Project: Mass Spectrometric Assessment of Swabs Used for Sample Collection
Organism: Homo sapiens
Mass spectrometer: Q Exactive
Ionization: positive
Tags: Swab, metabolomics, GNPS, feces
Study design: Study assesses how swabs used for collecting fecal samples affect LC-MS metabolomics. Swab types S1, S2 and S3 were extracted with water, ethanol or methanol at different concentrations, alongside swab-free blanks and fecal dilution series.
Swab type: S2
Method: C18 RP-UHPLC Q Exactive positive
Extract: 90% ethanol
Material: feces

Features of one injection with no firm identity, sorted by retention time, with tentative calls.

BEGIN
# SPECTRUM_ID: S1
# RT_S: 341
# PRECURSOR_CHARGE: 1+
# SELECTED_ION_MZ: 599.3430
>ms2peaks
> Peak: 83.0857, Intensity: 216 "C6H11+"
> Peak: 93.0700, Intensity: 151 "C7H9+"
> Peak: 95.0858, Intensity: 206 "C7H11+"
> Peak: 97.1015, Intensity: 190 "C7H13+"
> Peak: 107.0858, Intensity: 173 "C8H11+"
> Peak: 125.0963, Intensity: 377 "C8H13O+"
> Peak: 135.1170, Intensity: 146 "C10H15+"
> Peak: 142.9389, Intensity: 478
> Peak: 163.1116, Intensity: 174 "C11H15O+"
> Peak: 175.0969, Intensity: 146 "C8H15O4+"
> Peak: 189.1126, Intensity: 182 "C9H17O4+"
> Peak: 213.1128, Intensity: 152 "C11H17O4+"
> Peak: 227.1278, Intensity: 497 "C12H19O4+"
> Peak: 311.1265, Intensity: 999
END
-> Best ion formula, uncertain: C31H51O11+. Another ion of the same compound would help confirm this. Estimated probability 0.52.

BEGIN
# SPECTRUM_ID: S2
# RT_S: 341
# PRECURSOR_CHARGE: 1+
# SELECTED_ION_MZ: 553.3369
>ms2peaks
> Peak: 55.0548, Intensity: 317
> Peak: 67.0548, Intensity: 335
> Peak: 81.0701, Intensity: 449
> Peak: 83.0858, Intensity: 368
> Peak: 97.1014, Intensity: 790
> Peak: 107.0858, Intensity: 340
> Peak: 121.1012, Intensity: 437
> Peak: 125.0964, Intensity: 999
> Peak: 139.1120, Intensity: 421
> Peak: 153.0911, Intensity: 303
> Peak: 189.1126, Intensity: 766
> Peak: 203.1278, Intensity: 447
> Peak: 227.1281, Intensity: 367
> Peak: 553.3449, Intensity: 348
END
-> Formula candidates: C30H49O9+ 0.85. Assuming C30H49O9+: main product ions: 227.1281 C12H19O4+, 203.1278 C10H19O4+, 189.1126 C9H17O4+, 153.0911 C9H13O2+, 139.1120 C9H15O+, 125.0964 C8H13O+, 121.1012 C9H13+, 107.0858 C8H11+, 97.1014 C7H13+, 83.0858 C6H11+, 81.0701 C6H9+, 67.0548 C5H7+, 55.0548 C4H7+. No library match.

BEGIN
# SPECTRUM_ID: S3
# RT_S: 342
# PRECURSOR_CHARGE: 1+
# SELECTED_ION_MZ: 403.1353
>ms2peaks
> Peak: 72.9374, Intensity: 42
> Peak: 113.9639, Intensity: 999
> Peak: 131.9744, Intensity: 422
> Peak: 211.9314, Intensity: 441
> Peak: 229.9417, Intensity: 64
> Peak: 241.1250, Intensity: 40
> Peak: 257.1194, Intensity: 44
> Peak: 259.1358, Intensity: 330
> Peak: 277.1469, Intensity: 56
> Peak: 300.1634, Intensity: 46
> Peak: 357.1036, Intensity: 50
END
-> Likely iron adduct ion: FeC16H31N2O4S+. Estimated probability 0.83.

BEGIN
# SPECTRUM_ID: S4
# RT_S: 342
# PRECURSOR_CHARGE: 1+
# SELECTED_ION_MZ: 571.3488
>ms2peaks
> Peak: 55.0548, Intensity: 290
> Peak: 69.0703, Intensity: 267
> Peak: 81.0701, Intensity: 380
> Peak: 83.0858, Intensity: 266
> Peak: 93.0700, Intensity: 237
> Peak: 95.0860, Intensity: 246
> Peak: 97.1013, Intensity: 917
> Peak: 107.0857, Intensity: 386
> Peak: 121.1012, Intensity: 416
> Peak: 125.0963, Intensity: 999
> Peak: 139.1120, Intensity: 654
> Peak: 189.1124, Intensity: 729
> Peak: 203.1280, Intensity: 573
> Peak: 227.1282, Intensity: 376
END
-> Formula candidates: C30H51O10+ 0.71. Assuming C30H51O10+: assigned ions: 227.1282 C12H19O4+, 203.1280 C10H19O4+, 189.1124 C9H17O4+, 139.1120 C9H15O+, 125.0963 C8H13O+, 121.1012 C9H13+, 107.0857 C8H11+, 97.1013 C7H13+, 95.0860 C7H11+, 93.0700 C7H9+, 83.0858 C6H11+, 81.0701 C6H9+, 69.0703 C5H9+, 55.0548 C4H7+. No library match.

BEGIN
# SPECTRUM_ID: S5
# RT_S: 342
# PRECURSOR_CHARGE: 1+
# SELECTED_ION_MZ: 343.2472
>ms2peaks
> Peak: 55.0548, Intensity: 346 "C4H7+"
> Peak: 57.0704, Intensity: 999 "C4H9+"
> Peak: 67.0546, Intensity: 213 "C5H7+"
> Peak: 69.0701, Intensity: 85 "C5H9+"
> Peak: 79.0545, Intensity: 185 "C6H7+"
> Peak: 81.0701, Intensity: 175 "C6H9+"
> Peak: 83.0858, Intensity: 230 "C6H11+"
> Peak: 95.0856, Intensity: 88 "C7H11+"
> Peak: 97.1014, Intensity: 545 "C7H13+"
> Peak: 107.0857, Intensity: 238 "C8H11+"
> Peak: 109.1013, Intensity: 220 "C8H13+"
> Peak: 125.0963, Intensity: 455 "C8H13O+"
> Peak: 127.1120, Intensity: 636 "C8H15O+"
> Peak: 343.2489, Intensity: 371 "precursor"
END
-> Best ion formula, uncertain: C19H35O5+.

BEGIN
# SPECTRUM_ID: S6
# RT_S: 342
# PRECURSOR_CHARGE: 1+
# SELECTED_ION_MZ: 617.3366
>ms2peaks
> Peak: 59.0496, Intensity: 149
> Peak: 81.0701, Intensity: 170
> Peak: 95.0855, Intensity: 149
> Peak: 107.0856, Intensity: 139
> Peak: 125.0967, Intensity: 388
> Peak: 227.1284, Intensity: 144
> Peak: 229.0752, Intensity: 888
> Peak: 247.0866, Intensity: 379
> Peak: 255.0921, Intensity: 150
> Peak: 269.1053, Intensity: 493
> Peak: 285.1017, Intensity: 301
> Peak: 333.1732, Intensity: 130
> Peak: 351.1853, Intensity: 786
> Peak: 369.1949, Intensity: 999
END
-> Low-mass fragments fit 125.0967 C8H13O+, 107.0856 C8H11+, 95.0855 C7H11+, 81.0701 C6H9+, 59.0496 C3H7O+. No confident formula. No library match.

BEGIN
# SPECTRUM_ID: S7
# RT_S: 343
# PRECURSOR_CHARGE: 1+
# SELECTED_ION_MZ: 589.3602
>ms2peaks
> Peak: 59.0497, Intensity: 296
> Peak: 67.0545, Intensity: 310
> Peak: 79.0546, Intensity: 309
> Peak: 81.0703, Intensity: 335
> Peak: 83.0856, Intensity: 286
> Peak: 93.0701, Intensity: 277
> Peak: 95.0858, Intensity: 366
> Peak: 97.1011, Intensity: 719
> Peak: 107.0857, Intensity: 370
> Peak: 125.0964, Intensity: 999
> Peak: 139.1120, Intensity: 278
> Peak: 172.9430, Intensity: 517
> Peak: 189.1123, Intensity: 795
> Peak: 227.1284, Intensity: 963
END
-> Low-mass fragments fit 139.1120 C9H15O+, 125.0964 C8H13O+, 107.0857 C8H11+, 97.1011 C7H13+, 95.0858 C7H11+, 93.0701 C7H9+, 83.0856 C6H11+, 81.0703 C6H9+, 79.0546 C6H7+, 67.0545 C5H7+, 59.0497 C3H7O+. Formula candidates: C31H49N4O7+ 0.29. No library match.

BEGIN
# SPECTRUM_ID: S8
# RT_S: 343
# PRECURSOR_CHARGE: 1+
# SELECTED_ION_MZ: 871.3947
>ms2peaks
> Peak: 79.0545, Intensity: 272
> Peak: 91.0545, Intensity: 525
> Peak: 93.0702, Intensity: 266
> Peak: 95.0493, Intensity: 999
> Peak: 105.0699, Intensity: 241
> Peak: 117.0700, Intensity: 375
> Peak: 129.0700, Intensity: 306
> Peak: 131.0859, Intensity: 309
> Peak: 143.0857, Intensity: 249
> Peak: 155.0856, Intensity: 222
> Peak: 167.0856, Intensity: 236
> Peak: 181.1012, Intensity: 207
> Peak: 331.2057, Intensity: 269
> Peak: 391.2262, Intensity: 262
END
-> Low-mass fragments fit 155.0856 C12H11+, 143.0857 C11H11+, 131.0859 C10H11+, 129.0700 C10H9+, 117.0700 C9H9+, 105.0699 C8H9+, 95.0493 C6H7O+, 93.0702 C7H9+, 91.0545 C7H7+, 79.0545 C6H7+. No confident formula. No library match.

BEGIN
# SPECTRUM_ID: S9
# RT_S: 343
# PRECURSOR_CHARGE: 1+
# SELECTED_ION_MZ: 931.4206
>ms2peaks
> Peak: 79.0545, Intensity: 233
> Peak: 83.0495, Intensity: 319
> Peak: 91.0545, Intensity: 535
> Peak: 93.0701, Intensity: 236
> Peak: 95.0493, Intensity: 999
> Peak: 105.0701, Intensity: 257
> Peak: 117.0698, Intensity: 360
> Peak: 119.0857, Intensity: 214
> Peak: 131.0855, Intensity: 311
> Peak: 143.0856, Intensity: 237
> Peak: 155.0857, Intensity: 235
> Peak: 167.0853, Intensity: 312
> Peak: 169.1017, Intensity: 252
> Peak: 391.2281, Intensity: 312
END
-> Low-mass fragments fit 169.1017 C13H13+, 155.0857 C12H11+, 143.0856 C11H11+, 131.0855 C10H11+, 119.0857 C9H11+, 117.0698 C9H9+, 105.0701 C8H9+, 95.0493 C6H7O+, 93.0701 C7H9+, 91.0545 C7H7+, 83.0495 C5H7O+, 79.0545 C6H7+. No confident formula. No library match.

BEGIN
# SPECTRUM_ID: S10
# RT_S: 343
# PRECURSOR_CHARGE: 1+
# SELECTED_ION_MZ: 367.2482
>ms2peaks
> Peak: 71.0858, Intensity: 444 "C5H11+"
> Peak: 81.0701, Intensity: 522 "C6H9+"
> Peak: 93.0702, Intensity: 527 "C7H9+"
> Peak: 95.0857, Intensity: 755 "C7H11+"
> Peak: 97.1010, Intensity: 411 "C7H13+"
> Peak: 99.0806, Intensity: 472 "C6H11O+"
> Peak: 107.0856, Intensity: 643 "C8H11+"
> Peak: 109.1013, Intensity: 544 "C8H13+"
> Peak: 125.0964, Intensity: 510 "C8H13O+"
> Peak: 133.1012, Intensity: 426 "C10H13+"
> Peak: 211.0935, Intensity: 734
> Peak: 223.0944, Intensity: 427
> Peak: 293.2106, Intensity: 999 "C18H29O3+"
> Peak: 367.2483, Intensity: 622 "precursor"
END
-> Best ion formula, uncertain: C21H35O5+. This scan alone may not settle the call. Estimated probability 0.82.

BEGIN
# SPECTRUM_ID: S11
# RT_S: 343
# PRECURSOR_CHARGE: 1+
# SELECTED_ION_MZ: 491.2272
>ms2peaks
> Peak: 81.0700, Intensity: 84 "C6H9+"
> Peak: 93.0699, Intensity: 93 "C7H9+"
> Peak: 95.0856, Intensity: 110 "C7H11+"
> Peak: 107.0855, Intensity: 125 "C8H11+"
> Peak: 109.1011, Intensity: 46 "C8H13+"
> Peak: 119.0855, Intensity: 83 "C9H11+"
> Peak: 125.0961, Intensity: 84 "C8H13O+"
> Peak: 133.1012, Intensity: 99 "C10H13+"
> Peak: 137.0598, Intensity: 69 "C8H9O2+"
> Peak: 157.0835, Intensity: 73 "C6H14NaO3+"
> Peak: 271.1154, Intensity: 233 "C11H20NaO6+"
> Peak: 369.1877, Intensity: 114 "C17H30NaO7+"
> Peak: 375.1418, Intensity: 105 "C18H24NaO7+"
> Peak: 491.2252, Intensity: 999 "precursor"
END
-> Likely formula C24H36O9 ([M+Na]+, ion C24H36NaO9+). This scan alone may not settle the call. Estimated probability 0.76.

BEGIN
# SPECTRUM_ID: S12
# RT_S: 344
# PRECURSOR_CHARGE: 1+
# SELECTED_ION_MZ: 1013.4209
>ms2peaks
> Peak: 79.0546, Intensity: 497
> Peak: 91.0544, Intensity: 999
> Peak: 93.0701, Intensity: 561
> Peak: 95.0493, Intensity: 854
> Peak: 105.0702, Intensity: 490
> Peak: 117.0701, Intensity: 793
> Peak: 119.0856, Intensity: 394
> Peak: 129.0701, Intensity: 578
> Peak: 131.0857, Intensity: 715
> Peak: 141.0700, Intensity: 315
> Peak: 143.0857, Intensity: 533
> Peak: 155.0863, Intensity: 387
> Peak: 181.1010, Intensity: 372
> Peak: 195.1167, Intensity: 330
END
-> Low-mass fragments fit 155.0863 C12H11+, 143.0857 C11H11+, 141.0700 C11H9+, 131.0857 C10H11+, 129.0701 C10H9+, 119.0856 C9H11+, 117.0701 C9H9+, 105.0702 C8H9+, 95.0493 C6H7O+, 93.0701 C7H9+, 91.0544 C7H7+, 79.0546 C6H7+. No confident formula. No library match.

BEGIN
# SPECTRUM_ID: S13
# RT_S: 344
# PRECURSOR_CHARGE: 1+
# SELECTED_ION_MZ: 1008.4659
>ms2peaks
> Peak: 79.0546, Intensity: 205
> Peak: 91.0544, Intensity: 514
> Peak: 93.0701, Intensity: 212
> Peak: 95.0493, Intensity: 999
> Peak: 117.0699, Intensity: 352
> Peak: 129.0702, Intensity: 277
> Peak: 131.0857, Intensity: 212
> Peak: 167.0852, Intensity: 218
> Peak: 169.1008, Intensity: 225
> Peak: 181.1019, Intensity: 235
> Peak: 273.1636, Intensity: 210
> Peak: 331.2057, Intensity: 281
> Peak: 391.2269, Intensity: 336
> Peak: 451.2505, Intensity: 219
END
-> Low-mass fragments fit 169.1008 C13H13+, 131.0857 C10H11+, 129.0702 C10H9+, 117.0699 C9H9+, 95.0493 C6H7O+, 93.0701 C7H9+, 91.0544 C7H7+, 79.0546 C6H7+. No confident formula. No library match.

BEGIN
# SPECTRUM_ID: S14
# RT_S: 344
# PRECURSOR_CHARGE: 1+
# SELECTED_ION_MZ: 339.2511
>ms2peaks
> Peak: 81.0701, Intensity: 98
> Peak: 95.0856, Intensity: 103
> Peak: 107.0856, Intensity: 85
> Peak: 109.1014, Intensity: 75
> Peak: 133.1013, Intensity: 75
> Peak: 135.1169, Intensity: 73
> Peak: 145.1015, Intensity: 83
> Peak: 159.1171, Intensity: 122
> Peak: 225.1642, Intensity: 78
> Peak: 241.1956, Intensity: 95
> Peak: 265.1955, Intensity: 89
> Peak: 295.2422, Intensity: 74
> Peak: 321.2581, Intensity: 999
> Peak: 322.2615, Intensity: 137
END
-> Best ion formula, uncertain: C18H36NaO4+. This spectrum alone may not be enough to confirm it.

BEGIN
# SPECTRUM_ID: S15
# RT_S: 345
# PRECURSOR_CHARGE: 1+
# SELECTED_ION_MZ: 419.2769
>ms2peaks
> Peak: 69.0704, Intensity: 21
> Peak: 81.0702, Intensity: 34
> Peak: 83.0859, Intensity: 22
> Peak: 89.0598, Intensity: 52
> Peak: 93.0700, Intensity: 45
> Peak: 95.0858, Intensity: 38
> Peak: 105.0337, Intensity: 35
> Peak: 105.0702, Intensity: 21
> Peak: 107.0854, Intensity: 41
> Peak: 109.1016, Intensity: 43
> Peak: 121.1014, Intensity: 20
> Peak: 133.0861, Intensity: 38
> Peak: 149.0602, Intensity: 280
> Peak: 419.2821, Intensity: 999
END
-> Low-mass fragments fit 133.0861 C6H13O3+, 121.1014 C9H13+, 109.1016 C8H13+, 107.0854 C8H11+, 105.0702 C8H9+, 95.0858 C7H11+, 93.0700 C7H9+, 89.0598 C4H9O2+, 83.0859 C6H11+, 81.0702 C6H9+, 69.0704 C5H9+. Formula candidates: C23H40NaO5+ 0.09. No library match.
